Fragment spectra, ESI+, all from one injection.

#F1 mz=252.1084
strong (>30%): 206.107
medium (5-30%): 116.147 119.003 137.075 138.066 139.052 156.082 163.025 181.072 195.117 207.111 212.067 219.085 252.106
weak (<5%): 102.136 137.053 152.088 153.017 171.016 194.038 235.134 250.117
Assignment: Ion formula C10H14N5O3+; adduct and structure open. A better scan would help confirm this. Retention time: 34 s.

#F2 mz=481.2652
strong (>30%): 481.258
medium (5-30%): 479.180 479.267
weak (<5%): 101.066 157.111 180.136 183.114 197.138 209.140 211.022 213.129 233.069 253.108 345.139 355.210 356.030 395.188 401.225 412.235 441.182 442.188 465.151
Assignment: Tentative composition C20H42NaO11+. Another ion of the same compound would help confirm this. Retention time: 182 s.

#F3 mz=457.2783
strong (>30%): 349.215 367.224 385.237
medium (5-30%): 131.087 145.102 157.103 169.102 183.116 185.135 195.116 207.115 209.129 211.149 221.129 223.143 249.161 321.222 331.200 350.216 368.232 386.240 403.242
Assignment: Tentative composition C24H41O8+. Confidence 0.81. Retention time: 183 s.
Chance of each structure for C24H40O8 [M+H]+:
0.32 CC(CCC(=O)O)C1CCC2C3C(O)C(O)C4CC(O)(O)CCC4(C)C3CC(O)(O)C12C
0.08 CC(CCC(=O)O)C1CCC2(O)C3(O)CCC4CC(O)C(O)C(O)C4(C)C3CC(O)C12C
0.06 CC(CCC(=O)O)C1CCC2C3C(O)CC4CC(O)C(O)C(O)(O)C4(C)C3CC(O)C12C
0.05 CC(CCC(=O)O)C1CCC2C3C(CC(O)C12C)C1(C)CCC(O)(O)C(O)C1CC3(O)O
0.04 CC(CCC(=O)O)C1CCC2C3C(CC(O)C12C)C1(C)CCC(O)(O)CC1C(O)C3(O)O
0.45 something else

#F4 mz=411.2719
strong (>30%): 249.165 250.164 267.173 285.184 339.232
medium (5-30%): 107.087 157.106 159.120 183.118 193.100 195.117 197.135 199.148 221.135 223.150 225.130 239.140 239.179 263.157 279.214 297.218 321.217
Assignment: Not annotated. Retention time: 185 s.

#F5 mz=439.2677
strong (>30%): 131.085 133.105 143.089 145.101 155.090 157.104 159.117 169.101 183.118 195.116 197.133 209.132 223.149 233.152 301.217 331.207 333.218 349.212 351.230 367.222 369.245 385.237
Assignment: Mass differences fit 3 H2O to 385.237. Peaks explained: 385.237 C24H33O4+, 209.132 C16H17+. Tentative composition C24H39O7+. Retention time: 193 s.

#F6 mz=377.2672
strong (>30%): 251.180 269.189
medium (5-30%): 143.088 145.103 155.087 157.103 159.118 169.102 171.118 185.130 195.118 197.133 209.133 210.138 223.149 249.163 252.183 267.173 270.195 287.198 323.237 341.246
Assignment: Mass differences fit 2 H2O to 341.246, 3 H2O to 323.237. By mass alone: 169.102 C13H13+, 159.118 C12H15+. Retention time: 211 s.

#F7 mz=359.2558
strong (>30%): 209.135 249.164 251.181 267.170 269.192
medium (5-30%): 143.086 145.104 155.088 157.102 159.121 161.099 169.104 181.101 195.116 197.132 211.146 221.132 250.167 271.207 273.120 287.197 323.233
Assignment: Mass differences fit 2 H2O to 323.233. Tentative composition C23H35O3+. May be an in-source fragment. Much of the strong signal is not assigned to this ion. Retention time: 211 s.

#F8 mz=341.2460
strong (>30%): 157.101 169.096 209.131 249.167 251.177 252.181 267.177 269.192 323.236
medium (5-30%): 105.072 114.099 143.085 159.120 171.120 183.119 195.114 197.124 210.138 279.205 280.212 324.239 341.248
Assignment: Mass differences fit H2O to 323.236. Ion formula C23H33O2+; adduct and structure open. Retention time: 211 s.

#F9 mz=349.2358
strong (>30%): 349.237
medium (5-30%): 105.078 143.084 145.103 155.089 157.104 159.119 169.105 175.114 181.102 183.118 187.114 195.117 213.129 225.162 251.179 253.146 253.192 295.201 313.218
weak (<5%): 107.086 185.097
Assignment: Ion formula C21H33O4+; adduct and structure open. A better scan would help confirm this. Retention time: 217 s.

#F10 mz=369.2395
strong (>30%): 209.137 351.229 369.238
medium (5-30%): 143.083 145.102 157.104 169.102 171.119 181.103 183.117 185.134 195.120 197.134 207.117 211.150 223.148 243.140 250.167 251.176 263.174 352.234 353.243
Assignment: Mass differences fit H2O to 351.229. Tentative composition C24H33O3+. Retention time: 219 s.

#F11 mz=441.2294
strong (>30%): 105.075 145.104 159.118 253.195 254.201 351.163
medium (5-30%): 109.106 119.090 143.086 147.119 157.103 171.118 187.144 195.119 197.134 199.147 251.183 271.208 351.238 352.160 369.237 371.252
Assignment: By mass alone: 143.086 C11H11+. Retention time: 221 s.

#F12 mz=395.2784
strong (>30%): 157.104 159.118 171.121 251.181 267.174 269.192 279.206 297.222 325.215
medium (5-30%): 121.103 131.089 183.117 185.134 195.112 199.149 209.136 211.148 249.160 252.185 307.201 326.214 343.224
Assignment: Tentative composition C23H39O5+. Much of the strong signal is not assigned to this ion. Retention time: 225 s.

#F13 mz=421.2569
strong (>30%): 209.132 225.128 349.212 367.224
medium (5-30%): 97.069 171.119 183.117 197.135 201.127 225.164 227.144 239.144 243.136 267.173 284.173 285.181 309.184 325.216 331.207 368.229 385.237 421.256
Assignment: Mass differences fit 2 H2O to 385.237, 3 H2O to 367.224. Ion C24H37O6+, likely [M+H]+ of C24H36O6; structure open. Class: Steroids and steroid derivatives. Confidence 0.71. Retention time: 225 s.

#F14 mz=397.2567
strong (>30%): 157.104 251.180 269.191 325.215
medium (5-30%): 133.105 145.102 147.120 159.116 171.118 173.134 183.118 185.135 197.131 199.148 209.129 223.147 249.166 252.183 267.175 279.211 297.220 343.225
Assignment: Mass differences fit 3 H2O to 343.225. Peaks explained: 325.215 C22H29O2+, 251.180 C19H23+. Tentative composition C22H37O6+. Confidence 0.61. Retention time: 226 s.

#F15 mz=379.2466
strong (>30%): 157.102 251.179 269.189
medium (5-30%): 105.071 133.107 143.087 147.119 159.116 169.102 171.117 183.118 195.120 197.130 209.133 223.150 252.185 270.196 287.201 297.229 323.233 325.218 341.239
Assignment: Mass differences fit 3 H2O to 325.218. Ion C22H35O5+, likely [M+H]+ of C22H34O5; structure open. Confidence 0.74. Retention time: 226 s.

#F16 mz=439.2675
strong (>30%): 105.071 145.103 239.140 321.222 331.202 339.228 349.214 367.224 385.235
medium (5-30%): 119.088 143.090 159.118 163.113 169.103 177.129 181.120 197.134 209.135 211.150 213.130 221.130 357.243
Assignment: Mass differences fit 3 H2O to 385.235. Tentative composition C24H39O7+. Class: Steroids and steroid derivatives. Confidence 0.69. Retention time: 232 s.

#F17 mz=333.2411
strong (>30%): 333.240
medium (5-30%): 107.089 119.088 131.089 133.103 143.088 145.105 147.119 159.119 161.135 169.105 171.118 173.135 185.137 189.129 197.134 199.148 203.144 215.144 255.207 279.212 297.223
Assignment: Mass differences fit 3 H2O to 279.212. Tentative composition C21H33O3+. A better scan would help confirm this. Retention time: 234 s.

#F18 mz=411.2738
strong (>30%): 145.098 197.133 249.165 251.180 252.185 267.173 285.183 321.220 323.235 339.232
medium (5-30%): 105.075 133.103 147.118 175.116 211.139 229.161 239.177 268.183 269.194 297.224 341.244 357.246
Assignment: Tentative composition C23H39O6+. Another ion of the same compound would help confirm this. Much of the strong signal is not assigned to this ion. Retention time: 234 s.

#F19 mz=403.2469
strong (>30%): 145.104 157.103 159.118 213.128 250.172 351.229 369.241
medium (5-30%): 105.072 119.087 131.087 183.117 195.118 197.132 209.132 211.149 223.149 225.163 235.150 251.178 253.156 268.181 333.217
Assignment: Fragment formulas: 223.149 C17H19+, 213.128 C15H17O+, 211.149 C16H19+. Ion formula C24H35O5+; adduct and structure open. Retention time: 234 s.

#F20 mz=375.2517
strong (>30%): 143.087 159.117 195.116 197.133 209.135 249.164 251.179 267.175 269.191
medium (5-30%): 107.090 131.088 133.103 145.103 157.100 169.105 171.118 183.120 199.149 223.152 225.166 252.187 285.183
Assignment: Ion C23H35O4+, likely [M+H]+ of C23H34O4; structure open. Much of the strong signal is not assigned to this ion. Retention time: 237 s.

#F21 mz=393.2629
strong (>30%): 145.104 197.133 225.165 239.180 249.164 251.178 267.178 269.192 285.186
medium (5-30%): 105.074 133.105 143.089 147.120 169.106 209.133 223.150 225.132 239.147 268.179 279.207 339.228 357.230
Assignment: Fragment formulas: 339.228 C23H31O2+, 209.133 C16H17+, 197.133 C15H17+. Tentative composition C23H37O5+. Much of the strong signal is not assigned to this ion. Retention time: 237 s.

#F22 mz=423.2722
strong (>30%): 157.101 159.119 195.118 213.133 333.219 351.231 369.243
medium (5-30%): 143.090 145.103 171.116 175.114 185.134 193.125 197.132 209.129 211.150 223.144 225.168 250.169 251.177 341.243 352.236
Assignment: Mass differences fit 3 H2O to 369.243. Ion C24H39O6+, likely [M+H]+ of C24H38O6; structure open. Much of the strong signal is not assigned to this ion. Retention time: 239 s.

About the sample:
Source given for the study: animalia
Instrument: maXis
Preparation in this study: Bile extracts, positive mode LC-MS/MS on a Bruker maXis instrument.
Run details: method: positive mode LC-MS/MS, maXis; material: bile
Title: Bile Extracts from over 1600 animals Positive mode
Tags: Bile Acids, Animals, Bile Salts
